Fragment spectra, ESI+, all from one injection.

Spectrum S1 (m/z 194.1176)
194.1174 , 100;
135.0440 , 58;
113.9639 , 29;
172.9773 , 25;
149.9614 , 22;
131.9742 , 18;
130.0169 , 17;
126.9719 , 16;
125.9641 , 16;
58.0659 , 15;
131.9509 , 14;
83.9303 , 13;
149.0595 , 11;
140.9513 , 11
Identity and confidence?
Best ion formula, uncertain: C11H16NO2+. This scan alone may not settle the call. Much of the strong signal is not assigned to this ion. tR 4.7 min.

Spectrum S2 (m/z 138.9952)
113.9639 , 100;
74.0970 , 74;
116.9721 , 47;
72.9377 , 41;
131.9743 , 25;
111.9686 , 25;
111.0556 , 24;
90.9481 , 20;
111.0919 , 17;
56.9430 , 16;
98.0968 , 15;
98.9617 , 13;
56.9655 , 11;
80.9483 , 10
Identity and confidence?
Likely inorganic or metal-containing ion. tR 4.8 min.

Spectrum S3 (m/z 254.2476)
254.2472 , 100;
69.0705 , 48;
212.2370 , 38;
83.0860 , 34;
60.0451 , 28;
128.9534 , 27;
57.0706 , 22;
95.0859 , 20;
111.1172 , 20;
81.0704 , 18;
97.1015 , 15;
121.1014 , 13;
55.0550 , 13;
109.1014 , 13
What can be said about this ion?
Likely formula C16H31NO ([M+H]+, ion C16H32NO+). tR 4.8 min.
Chance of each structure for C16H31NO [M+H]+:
N-[(E)-tetradec-2-enyl]acetamide, CCCCCCCCCCCC=CCNC(C)=O (16%)
not listed (84%)
Peak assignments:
55.0550: C4H7+
57.0706: C4H9+
60.0451: C2H6NO+
69.0705: C5H9+
81.0704: C6H9+
83.0860: C6H11+
95.0859: C7H11+
97.1015: C7H13+
109.1014: C8H13+
111.1172: C8H15+
121.1014: C9H13+
212.2370: C14H30N+
254.2472: precursor

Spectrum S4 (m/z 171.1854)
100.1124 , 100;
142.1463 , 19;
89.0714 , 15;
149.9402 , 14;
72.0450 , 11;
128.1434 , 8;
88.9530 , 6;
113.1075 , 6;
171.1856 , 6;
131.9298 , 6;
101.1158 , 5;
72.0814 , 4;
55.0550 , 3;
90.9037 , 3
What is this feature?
Likely formula C10H22N2 ([M+H]+, ion C10H23N2+). tR 4.8 min.
Chance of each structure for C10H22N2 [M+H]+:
N,N,N',N'-tetraethylethene-1,2-diamine, CCN(C=CN(CC)CC)CC (17%)
not listed (83%)
Peak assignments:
72.0814: C4H10N+
100.1124: C6H14N+
113.1075: C6H13N2+
128.1434: C8H18N+
171.1856: precursor

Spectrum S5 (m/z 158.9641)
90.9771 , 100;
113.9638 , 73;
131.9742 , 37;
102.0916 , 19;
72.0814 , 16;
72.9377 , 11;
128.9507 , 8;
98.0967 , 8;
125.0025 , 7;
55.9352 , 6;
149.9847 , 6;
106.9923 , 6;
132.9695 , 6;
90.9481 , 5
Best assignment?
Likely inorganic or metal-containing ion. tR 4.8 min.

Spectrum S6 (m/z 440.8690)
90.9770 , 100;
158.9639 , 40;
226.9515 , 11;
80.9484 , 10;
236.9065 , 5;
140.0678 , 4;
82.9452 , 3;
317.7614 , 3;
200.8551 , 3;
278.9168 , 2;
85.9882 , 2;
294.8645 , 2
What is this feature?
Likely inorganic or metal-containing ion. tR 4.9 min.

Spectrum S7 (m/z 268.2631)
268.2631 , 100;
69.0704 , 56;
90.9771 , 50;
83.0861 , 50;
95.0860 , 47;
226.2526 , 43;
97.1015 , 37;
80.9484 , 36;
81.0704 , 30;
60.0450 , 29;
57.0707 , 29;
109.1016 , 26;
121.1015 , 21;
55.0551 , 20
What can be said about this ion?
Best ion formula, uncertain: C17H34NO+. tR 4.9 min.
Peak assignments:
55.0551: C4H7+
57.0707: C4H9+
60.0450: C2H6NO+
69.0704: C5H9+
81.0704: C6H9+
83.0861: C6H11+
95.0860: C7H11+
97.1015: C7H13+
109.1016: C8H13+
121.1015: C9H13+
226.2526: C15H32N+
268.2631: precursor

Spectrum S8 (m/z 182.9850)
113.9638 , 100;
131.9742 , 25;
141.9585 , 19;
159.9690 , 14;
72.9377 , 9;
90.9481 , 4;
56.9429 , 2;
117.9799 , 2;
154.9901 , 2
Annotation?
Likely inorganic or metal-containing ion. tR 4.9 min.

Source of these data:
Organism or sample type: Homo sapiens
Mass spectrometer: Q Exactive
Study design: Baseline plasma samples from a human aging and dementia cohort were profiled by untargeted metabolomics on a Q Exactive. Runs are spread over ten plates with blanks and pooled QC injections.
Material: blood plasma
Title: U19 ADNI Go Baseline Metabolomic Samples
Tags: plasma
Accession: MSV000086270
